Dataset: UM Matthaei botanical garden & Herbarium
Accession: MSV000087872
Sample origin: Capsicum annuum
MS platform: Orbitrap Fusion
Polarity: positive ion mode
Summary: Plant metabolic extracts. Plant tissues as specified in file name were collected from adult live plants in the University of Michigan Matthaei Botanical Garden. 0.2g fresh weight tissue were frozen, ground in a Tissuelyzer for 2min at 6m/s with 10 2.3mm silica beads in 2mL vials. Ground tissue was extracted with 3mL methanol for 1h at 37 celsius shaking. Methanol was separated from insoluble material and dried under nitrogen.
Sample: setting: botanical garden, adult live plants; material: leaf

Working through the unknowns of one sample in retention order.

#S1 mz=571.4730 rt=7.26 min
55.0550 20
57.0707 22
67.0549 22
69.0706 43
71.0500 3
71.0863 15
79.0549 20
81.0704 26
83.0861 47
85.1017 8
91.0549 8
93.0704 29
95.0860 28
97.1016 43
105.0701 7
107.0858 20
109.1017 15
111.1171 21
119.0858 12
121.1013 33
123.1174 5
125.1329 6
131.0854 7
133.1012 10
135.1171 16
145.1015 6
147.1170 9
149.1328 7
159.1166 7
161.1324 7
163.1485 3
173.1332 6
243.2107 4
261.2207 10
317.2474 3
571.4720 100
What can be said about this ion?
Tentative composition C37H63O4+.
Assigned peaks: 55.0550 = C4H7+; 57.0707 = C4H9+; 67.0549 = C5H7+; 69.0706 = C5H9+; 71.0500 = C4H7O+; 71.0863 = C5H11+; 79.0549 = C6H7+; 81.0704 = C6H9+; 83.0861 = C6H11+; 85.1017 = C6H13+; 91.0549 = C7H7+; 93.0704 = C7H9+; 95.0860 = C7H11+; 97.1016 = C7H13+; 105.0701 = C8H9+; 107.0858 = C8H11+; 109.1017 = C8H13+; 111.1171 = C8H15+; 119.0858 = C9H11+; 121.1013 = C9H13+; 123.1174 = C9H15+; 125.1329 = C9H17+; 131.0854 = C10H11+; 133.1012 = C10H13+; 135.1171 = C10H15+; 145.1015 = C11H13+; 147.1170 = C11H15+; 149.1328 = C11H17+; 159.1166 = C12H15+; 161.1324 = C12H17+; 163.1485 = C12H19+; 173.1332 = C13H17+; 243.2107 = C18H27+; 261.2207 = C18H29O+; 317.2474 = C21H33O2+; 571.4720 = precursor

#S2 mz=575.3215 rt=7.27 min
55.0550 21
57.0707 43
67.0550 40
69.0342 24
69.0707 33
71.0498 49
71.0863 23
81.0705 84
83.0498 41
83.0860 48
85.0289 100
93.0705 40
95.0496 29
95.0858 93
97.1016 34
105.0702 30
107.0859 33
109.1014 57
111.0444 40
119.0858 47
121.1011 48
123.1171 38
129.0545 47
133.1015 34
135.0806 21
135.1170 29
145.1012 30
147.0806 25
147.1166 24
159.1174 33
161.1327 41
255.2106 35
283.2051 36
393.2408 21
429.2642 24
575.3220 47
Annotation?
Tentative composition C32H47O9+.
Assigned peaks: 55.0550 = C4H7+; 57.0707 = C4H9+; 67.0550 = C5H7+; 69.0342 = C4H5O+; 69.0707 = C5H9+; 71.0498 = C4H7O+; 71.0863 = C5H11+; 81.0705 = C6H9+; 83.0498 = C5H7O+; 83.0860 = C6H11+; 85.0289 = C4H5O2+; 93.0705 = C7H9+; 95.0496 = C6H7O+; 95.0858 = C7H11+; 97.1016 = C7H13+; 105.0702 = C8H9+; 107.0859 = C8H11+; 109.1014 = C8H13+; 111.0444 = C6H7O2+; 119.0858 = C9H11+; 121.1011 = C9H13+; 123.1171 = C9H15+; 129.0545 = C6H9O3+; 133.1015 = C10H13+; 135.0806 = C9H11O+; 135.1170 = C10H15+; 145.1012 = C11H13+; 147.0806 = C10H11O+; 147.1166 = C11H15+; 159.1174 = C12H15+; 161.1327 = C12H17+; 255.2106 = C19H27+; 283.2051 = C20H27O+; 429.2642 = C26H37O5+; 575.3220 = precursor

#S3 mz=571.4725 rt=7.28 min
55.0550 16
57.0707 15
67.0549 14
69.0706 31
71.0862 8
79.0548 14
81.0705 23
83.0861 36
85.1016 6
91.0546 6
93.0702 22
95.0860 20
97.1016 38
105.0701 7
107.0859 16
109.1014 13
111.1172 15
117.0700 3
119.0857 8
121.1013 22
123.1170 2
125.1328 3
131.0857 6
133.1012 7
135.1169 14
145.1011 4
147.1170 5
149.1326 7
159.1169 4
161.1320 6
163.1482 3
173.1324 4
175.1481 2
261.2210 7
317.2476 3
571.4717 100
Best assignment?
Tentative composition C37H63O4+.
Assigned peaks: 55.0550 = C4H7+; 57.0707 = C4H9+; 67.0549 = C5H7+; 69.0706 = C5H9+; 71.0862 = C5H11+; 79.0548 = C6H7+; 81.0705 = C6H9+; 83.0861 = C6H11+; 85.1016 = C6H13+; 91.0546 = C7H7+; 93.0702 = C7H9+; 95.0860 = C7H11+; 97.1016 = C7H13+; 105.0701 = C8H9+; 107.0859 = C8H11+; 109.1014 = C8H13+; 111.1172 = C8H15+; 117.0700 = C9H9+; 119.0857 = C9H11+; 121.1013 = C9H13+; 123.1170 = C9H15+; 125.1328 = C9H17+; 131.0857 = C10H11+; 133.1012 = C10H13+; 135.1169 = C10H15+; 145.1011 = C11H13+; 147.1170 = C11H15+; 149.1326 = C11H17+; 159.1169 = C12H15+; 161.1320 = C12H17+; 163.1482 = C12H19+; 173.1324 = C13H17+; 175.1481 = C13H19+; 261.2210 = C18H29O+; 317.2476 = C21H33O2+; 571.4717 = precursor

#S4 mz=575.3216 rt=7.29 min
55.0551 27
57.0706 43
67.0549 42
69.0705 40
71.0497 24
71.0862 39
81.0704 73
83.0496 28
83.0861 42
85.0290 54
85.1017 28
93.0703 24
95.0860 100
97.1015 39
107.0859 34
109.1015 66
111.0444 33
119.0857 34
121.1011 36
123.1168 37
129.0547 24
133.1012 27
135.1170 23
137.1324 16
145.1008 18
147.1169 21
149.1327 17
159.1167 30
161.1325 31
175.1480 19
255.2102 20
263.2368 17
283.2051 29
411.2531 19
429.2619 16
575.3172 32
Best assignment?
Tentative composition C32H47O9+.
Assigned peaks: 55.0551 = C4H7+; 57.0706 = C4H9+; 67.0549 = C5H7+; 69.0705 = C5H9+; 71.0497 = C4H7O+; 71.0862 = C5H11+; 81.0704 = C6H9+; 83.0496 = C5H7O+; 83.0861 = C6H11+; 85.0290 = C4H5O2+; 85.1017 = C6H13+; 93.0703 = C7H9+; 95.0860 = C7H11+; 97.1015 = C7H13+; 107.0859 = C8H11+; 109.1015 = C8H13+; 111.0444 = C6H7O2+; 119.0857 = C9H11+; 121.1011 = C9H13+; 123.1168 = C9H15+; 129.0547 = C6H9O3+; 133.1012 = C10H13+; 135.1170 = C10H15+; 137.1324 = C10H17+; 145.1008 = C11H13+; 147.1169 = C11H15+; 149.1327 = C11H17+; 159.1167 = C12H15+; 161.1325 = C12H17+; 175.1480 = C13H19+; 255.2102 = C19H27+; 263.2368 = C18H31O+; 283.2051 = C20H27O+; 411.2531 = C26H35O4+; 575.3172 = precursor

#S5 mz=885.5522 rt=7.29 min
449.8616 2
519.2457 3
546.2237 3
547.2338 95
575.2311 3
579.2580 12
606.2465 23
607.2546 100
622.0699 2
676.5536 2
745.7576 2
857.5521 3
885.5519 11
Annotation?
[M+H]+ of C55H72N4O6; a weak lead is Pheophytin-b, C=Cc1c(C)c2cc3nc(c4c5[nH]c(cc6nc(cc1[nH]2)C(C=O)=C6CC)c(C)c5C(=O)C4C(=O)OC)C(CCC(=O)OCC=C(C)CCCC(C)CCCC(C)CCCC(C)C)C3C or something close to it. Likely class: Tetrapyrroles and derivatives.
Assigned peaks: 547.2338 = C33H31N4O4+; 606.2465 = C35H34N4O6+•; 607.2546 = C35H35N4O6+; 885.5519 = precursor
Chance of each structure for C55H72N4O6 [M+H]+: Pheophytin-b, C=Cc1c(C)c2cc3nc(c4c5[nH]c(cc6nc(cc1[nH]2)C(C=O)=C6CC)c(C)c5C(=O)C4C(=O)OC)C(CCC(=O)OCC=C(C)CCCC(C)CCCC(C)CCCC(C)C)C3C, p=0.67; none of these, p=0.33

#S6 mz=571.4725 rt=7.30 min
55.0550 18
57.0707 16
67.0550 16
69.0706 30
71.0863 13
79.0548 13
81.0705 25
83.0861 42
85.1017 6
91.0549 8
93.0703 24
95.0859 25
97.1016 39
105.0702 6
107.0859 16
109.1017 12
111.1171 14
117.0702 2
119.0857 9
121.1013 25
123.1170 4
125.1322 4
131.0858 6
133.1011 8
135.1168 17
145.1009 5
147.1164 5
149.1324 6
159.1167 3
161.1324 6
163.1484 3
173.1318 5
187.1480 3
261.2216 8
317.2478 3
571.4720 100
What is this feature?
Tentative composition C37H63O4+.
Assigned peaks: 55.0550 = C4H7+; 57.0707 = C4H9+; 67.0550 = C5H7+; 69.0706 = C5H9+; 71.0863 = C5H11+; 79.0548 = C6H7+; 81.0705 = C6H9+; 83.0861 = C6H11+; 85.1017 = C6H13+; 91.0549 = C7H7+; 93.0703 = C7H9+; 95.0859 = C7H11+; 97.1016 = C7H13+; 105.0702 = C8H9+; 107.0859 = C8H11+; 109.1017 = C8H13+; 111.1171 = C8H15+; 117.0702 = C9H9+; 119.0857 = C9H11+; 121.1013 = C9H13+; 123.1170 = C9H15+; 125.1322 = C9H17+; 131.0858 = C10H11+; 133.1011 = C10H13+; 135.1168 = C10H15+; 145.1009 = C11H13+; 147.1164 = C11H15+; 149.1324 = C11H17+; 159.1167 = C12H15+; 161.1324 = C12H17+; 163.1484 = C12H19+; 173.1318 = C13H17+; 187.1480 = C14H19+; 261.2216 = C18H29O+; 317.2478 = C21H33O2+; 571.4720 = precursor

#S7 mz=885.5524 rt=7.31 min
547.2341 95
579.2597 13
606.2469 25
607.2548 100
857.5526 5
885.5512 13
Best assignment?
[M+H]+ of C55H72N4O6; a weak lead is Pheophytin-b, C=Cc1c(C)c2cc3nc(c4c5[nH]c(cc6nc(cc1[nH]2)C(C=O)=C6CC)c(C)c5C(=O)C4C(=O)OC)C(CCC(=O)OCC=C(C)CCCC(C)CCCC(C)CCCC(C)C)C3C or something close to it. Likely class: Tetrapyrroles and derivatives.
Assigned peaks: 547.2341 = C33H31N4O4+; 579.2597 = C34H35N4O5+; 606.2469 = C35H34N4O6+•; 607.2548 = C35H35N4O6+; 885.5512 = precursor
Chance of each structure for C55H72N4O6 [M+H]+: Pheophytin-b, C=Cc1c(C)c2cc3nc(c4c5[nH]c(cc6nc(cc1[nH]2)C(C=O)=C6CC)c(C)c5C(=O)C4C(=O)OC)C(CCC(=O)OCC=C(C)CCCC(C)CCCC(C)CCCC(C)C)C3C, p=0.67; none of these, p=0.33

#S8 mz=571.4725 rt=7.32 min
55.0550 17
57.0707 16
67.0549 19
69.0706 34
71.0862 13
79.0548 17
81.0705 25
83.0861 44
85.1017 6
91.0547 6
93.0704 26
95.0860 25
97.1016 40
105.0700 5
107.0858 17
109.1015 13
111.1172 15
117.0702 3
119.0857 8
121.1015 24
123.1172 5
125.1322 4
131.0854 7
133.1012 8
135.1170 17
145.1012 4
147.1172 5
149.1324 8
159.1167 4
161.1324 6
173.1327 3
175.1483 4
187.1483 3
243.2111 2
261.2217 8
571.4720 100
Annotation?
Tentative composition C37H63O4+.
Assigned peaks: 55.0550 = C4H7+; 57.0707 = C4H9+; 67.0549 = C5H7+; 69.0706 = C5H9+; 71.0862 = C5H11+; 79.0548 = C6H7+; 81.0705 = C6H9+; 83.0861 = C6H11+; 85.1017 = C6H13+; 91.0547 = C7H7+; 93.0704 = C7H9+; 95.0860 = C7H11+; 97.1016 = C7H13+; 105.0700 = C8H9+; 107.0858 = C8H11+; 109.1015 = C8H13+; 111.1172 = C8H15+; 117.0702 = C9H9+; 119.0857 = C9H11+; 121.1015 = C9H13+; 123.1172 = C9H15+; 125.1322 = C9H17+; 131.0854 = C10H11+; 133.1012 = C10H13+; 135.1170 = C10H15+; 145.1012 = C11H13+; 147.1172 = C11H15+; 149.1324 = C11H17+; 159.1167 = C12H15+; 161.1324 = C12H17+; 173.1327 = C13H17+; 175.1483 = C13H19+; 187.1483 = C14H19+; 243.2111 = C18H27+; 261.2217 = C18H29O+; 571.4720 = precursor

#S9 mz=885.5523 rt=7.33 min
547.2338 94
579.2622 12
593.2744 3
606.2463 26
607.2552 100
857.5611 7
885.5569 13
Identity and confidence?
[M+H]+ of C55H72N4O6; a weak lead is Pheophytin-b, C=Cc1c(C)c2cc3nc(c4c5[nH]c(cc6nc(cc1[nH]2)C(C=O)=C6CC)c(C)c5C(=O)C4C(=O)OC)C(CCC(=O)OCC=C(C)CCCC(C)CCCC(C)CCCC(C)C)C3C or something close to it. Likely class: Tetrapyrroles and derivatives.
Assigned peaks: 547.2338 = C33H31N4O4+; 606.2463 = C35H34N4O6+•; 607.2552 = C35H35N4O6+; 885.5569 = precursor
Chance of each structure for C55H72N4O6 [M+H]+: Pheophytin-b, C=Cc1c(C)c2cc3nc(c4c5[nH]c(cc6nc(cc1[nH]2)C(C=O)=C6CC)c(C)c5C(=O)C4C(=O)OC)C(CCC(=O)OCC=C(C)CCCC(C)CCCC(C)CCCC(C)C)C3C, p=0.67; none of these, p=0.33

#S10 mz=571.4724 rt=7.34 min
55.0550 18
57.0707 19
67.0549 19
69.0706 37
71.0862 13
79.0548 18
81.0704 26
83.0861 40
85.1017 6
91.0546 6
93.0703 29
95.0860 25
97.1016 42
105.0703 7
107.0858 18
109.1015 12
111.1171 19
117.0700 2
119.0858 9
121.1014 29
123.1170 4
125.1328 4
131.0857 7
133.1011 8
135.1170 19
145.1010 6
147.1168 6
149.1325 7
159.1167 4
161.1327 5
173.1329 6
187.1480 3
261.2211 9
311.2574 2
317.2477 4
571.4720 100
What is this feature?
Tentative composition C37H63O4+.
Assigned peaks: 55.0550 = C4H7+; 57.0707 = C4H9+; 67.0549 = C5H7+; 69.0706 = C5H9+; 71.0862 = C5H11+; 79.0548 = C6H7+; 81.0704 = C6H9+; 83.0861 = C6H11+; 85.1017 = C6H13+; 91.0546 = C7H7+; 93.0703 = C7H9+; 95.0860 = C7H11+; 97.1016 = C7H13+; 105.0703 = C8H9+; 107.0858 = C8H11+; 109.1015 = C8H13+; 111.1171 = C8H15+; 117.0700 = C9H9+; 119.0858 = C9H11+; 121.1014 = C9H13+; 123.1170 = C9H15+; 125.1328 = C9H17+; 131.0857 = C10H11+; 133.1011 = C10H13+; 135.1170 = C10H15+; 145.1010 = C11H13+; 147.1168 = C11H15+; 149.1325 = C11H17+; 159.1167 = C12H15+; 161.1327 = C12H17+; 173.1329 = C13H17+; 187.1480 = C14H19+; 261.2211 = C18H29O+; 311.2574 = C19H35O3+; 317.2477 = C21H33O2+; 571.4720 = precursor

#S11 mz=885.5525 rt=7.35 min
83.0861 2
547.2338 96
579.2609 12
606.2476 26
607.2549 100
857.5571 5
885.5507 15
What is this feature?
[M+H]+ of C55H72N4O6; a weak lead is Pheophytin-b, C=Cc1c(C)c2cc3nc(c4c5[nH]c(cc6nc(cc1[nH]2)C(C=O)=C6CC)c(C)c5C(=O)C4C(=O)OC)C(CCC(=O)OCC=C(C)CCCC(C)CCCC(C)CCCC(C)C)C3C or something close to it. Likely class: Tetrapyrroles and derivatives.
Assigned peaks: 547.2338 = C33H31N4O4+; 579.2609 = C34H35N4O5+; 606.2476 = C35H34N4O6+•; 607.2549 = C35H35N4O6+; 857.5571 = C54H73N4O5+ (loss of CO); 885.5507 = precursor
Chance of each structure for C55H72N4O6 [M+H]+: Pheophytin-b, C=Cc1c(C)c2cc3nc(c4c5[nH]c(cc6nc(cc1[nH]2)C(C=O)=C6CC)c(C)c5C(=O)C4C(=O)OC)C(CCC(=O)OCC=C(C)CCCC(C)CCCC(C)CCCC(C)C)C3C, p=0.67; none of these, p=0.33

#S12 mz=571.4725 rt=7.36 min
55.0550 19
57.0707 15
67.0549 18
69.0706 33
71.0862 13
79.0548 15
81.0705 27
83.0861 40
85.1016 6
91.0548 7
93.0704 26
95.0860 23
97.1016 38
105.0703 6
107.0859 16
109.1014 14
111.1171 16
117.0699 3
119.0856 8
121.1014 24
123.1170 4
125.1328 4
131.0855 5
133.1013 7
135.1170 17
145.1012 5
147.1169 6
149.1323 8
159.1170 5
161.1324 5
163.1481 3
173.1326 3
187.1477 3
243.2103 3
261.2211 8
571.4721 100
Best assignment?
Tentative composition C37H63O4+.
Assigned peaks: 55.0550 = C4H7+; 57.0707 = C4H9+; 67.0549 = C5H7+; 69.0706 = C5H9+; 71.0862 = C5H11+; 79.0548 = C6H7+; 81.0705 = C6H9+; 83.0861 = C6H11+; 85.1016 = C6H13+; 91.0548 = C7H7+; 93.0704 = C7H9+; 95.0860 = C7H11+; 97.1016 = C7H13+; 105.0703 = C8H9+; 107.0859 = C8H11+; 109.1014 = C8H13+; 111.1171 = C8H15+; 117.0699 = C9H9+; 119.0856 = C9H11+; 121.1014 = C9H13+; 123.1170 = C9H15+; 125.1328 = C9H17+; 131.0855 = C10H11+; 133.1013 = C10H13+; 135.1170 = C10H15+; 145.1012 = C11H13+; 147.1169 = C11H15+; 149.1323 = C11H17+; 159.1170 = C12H15+; 161.1324 = C12H17+; 163.1481 = C12H19+; 173.1326 = C13H17+; 187.1477 = C14H19+; 243.2103 = C18H27+; 261.2211 = C18H29O+; 571.4721 = precursor

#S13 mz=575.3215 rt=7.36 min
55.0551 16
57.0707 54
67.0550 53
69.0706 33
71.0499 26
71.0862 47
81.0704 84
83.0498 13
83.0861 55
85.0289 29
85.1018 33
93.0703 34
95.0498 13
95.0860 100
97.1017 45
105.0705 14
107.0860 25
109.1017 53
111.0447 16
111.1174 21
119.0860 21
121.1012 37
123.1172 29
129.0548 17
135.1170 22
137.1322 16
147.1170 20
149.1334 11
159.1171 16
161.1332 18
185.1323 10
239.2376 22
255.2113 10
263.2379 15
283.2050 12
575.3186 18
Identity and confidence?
Tentative composition C32H47O9+.
Assigned peaks: 55.0551 = C4H7+; 57.0707 = C4H9+; 67.0550 = C5H7+; 69.0706 = C5H9+; 71.0499 = C4H7O+; 71.0862 = C5H11+; 81.0704 = C6H9+; 83.0498 = C5H7O+; 83.0861 = C6H11+; 85.0289 = C4H5O2+; 85.1018 = C6H13+; 93.0703 = C7H9+; 95.0498 = C6H7O+; 95.0860 = C7H11+; 97.1017 = C7H13+; 105.0705 = C8H9+; 107.0860 = C8H11+; 109.1017 = C8H13+; 111.0447 = C6H7O2+; 111.1174 = C8H15+; 119.0860 = C9H11+; 121.1012 = C9H13+; 123.1172 = C9H15+; 129.0548 = C6H9O3+; 135.1170 = C10H15+; 137.1322 = C10H17+; 147.1170 = C11H15+; 149.1334 = C11H17+; 159.1171 = C12H15+; 161.1332 = C12H17+; 185.1323 = C14H17+; 239.2376 = C16H31O+; 255.2113 = C19H27+; 263.2379 = C18H31O+; 283.2050 = C20H27O+; 575.3186 = precursor

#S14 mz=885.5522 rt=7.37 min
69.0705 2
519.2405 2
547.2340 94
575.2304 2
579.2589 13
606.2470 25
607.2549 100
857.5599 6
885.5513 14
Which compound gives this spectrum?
[M+H]+ of C55H72N4O6; a weak lead is Pheophytin-b, C=Cc1c(C)c2cc3nc(c4c5[nH]c(cc6nc(cc1[nH]2)C(C=O)=C6CC)c(C)c5C(=O)C4C(=O)OC)C(CCC(=O)OCC=C(C)CCCC(C)CCCC(C)CCCC(C)C)C3C or something close to it. Likely class: Tetrapyrroles and derivatives.
Assigned peaks: 547.2340 = C33H31N4O4+; 579.2589 = C34H35N4O5+; 606.2470 = C35H34N4O6+•; 607.2549 = C35H35N4O6+; 857.5599 = C54H73N4O5+ (loss of CO); 885.5513 = precursor
Chance of each structure for C55H72N4O6 [M+H]+: Pheophytin-b, C=Cc1c(C)c2cc3nc(c4c5[nH]c(cc6nc(cc1[nH]2)C(C=O)=C6CC)c(C)c5C(=O)C4C(=O)OC)C(CCC(=O)OCC=C(C)CCCC(C)CCCC(C)CCCC(C)C)C3C, p=0.67; none of these, p=0.33

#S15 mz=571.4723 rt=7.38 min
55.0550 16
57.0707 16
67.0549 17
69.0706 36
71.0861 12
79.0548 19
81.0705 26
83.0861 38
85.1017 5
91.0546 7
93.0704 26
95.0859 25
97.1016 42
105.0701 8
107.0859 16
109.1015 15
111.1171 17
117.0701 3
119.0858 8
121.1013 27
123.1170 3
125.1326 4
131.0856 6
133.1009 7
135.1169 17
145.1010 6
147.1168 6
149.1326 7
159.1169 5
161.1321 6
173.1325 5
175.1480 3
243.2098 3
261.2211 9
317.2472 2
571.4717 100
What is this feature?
Tentative composition C37H63O4+.
Assigned peaks: 55.0550 = C4H7+; 57.0707 = C4H9+; 67.0549 = C5H7+; 69.0706 = C5H9+; 71.0861 = C5H11+; 79.0548 = C6H7+; 81.0705 = C6H9+; 83.0861 = C6H11+; 85.1017 = C6H13+; 91.0546 = C7H7+; 93.0704 = C7H9+; 95.0859 = C7H11+; 97.1016 = C7H13+; 105.0701 = C8H9+; 107.0859 = C8H11+; 109.1015 = C8H13+; 111.1171 = C8H15+; 117.0701 = C9H9+; 119.0858 = C9H11+; 121.1013 = C9H13+; 123.1170 = C9H15+; 125.1326 = C9H17+; 131.0856 = C10H11+; 133.1009 = C10H13+; 135.1169 = C10H15+; 145.1010 = C11H13+; 147.1168 = C11H15+; 149.1326 = C11H17+; 159.1169 = C12H15+; 161.1321 = C12H17+; 173.1325 = C13H17+; 175.1480 = C13H19+; 261.2211 = C18H29O+; 317.2472 = C21H33O2+; 571.4717 = precursor

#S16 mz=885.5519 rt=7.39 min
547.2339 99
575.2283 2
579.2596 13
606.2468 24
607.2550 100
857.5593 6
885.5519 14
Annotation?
[M+H]+ of C55H72N4O6; a weak lead is Pheophytin-b, C=Cc1c(C)c2cc3nc(c4c5[nH]c(cc6nc(cc1[nH]2)C(C=O)=C6CC)c(C)c5C(=O)C4C(=O)OC)C(CCC(=O)OCC=C(C)CCCC(C)CCCC(C)CCCC(C)C)C3C or something close to it. Likely class: Tetrapyrroles and derivatives.
Assigned peaks: 547.2339 = C33H31N4O4+; 579.2596 = C34H35N4O5+; 606.2468 = C35H34N4O6+•; 607.2550 = C35H35N4O6+; 857.5593 = C54H73N4O5+ (loss of CO); 885.5519 = precursor
Chance of each structure for C55H72N4O6 [M+H]+: Pheophytin-b, C=Cc1c(C)c2cc3nc(c4c5[nH]c(cc6nc(cc1[nH]2)C(C=O)=C6CC)c(C)c5C(=O)C4C(=O)OC)C(CCC(=O)OCC=C(C)CCCC(C)CCCC(C)CCCC(C)C)C3C, p=0.67; none of these, p=0.33
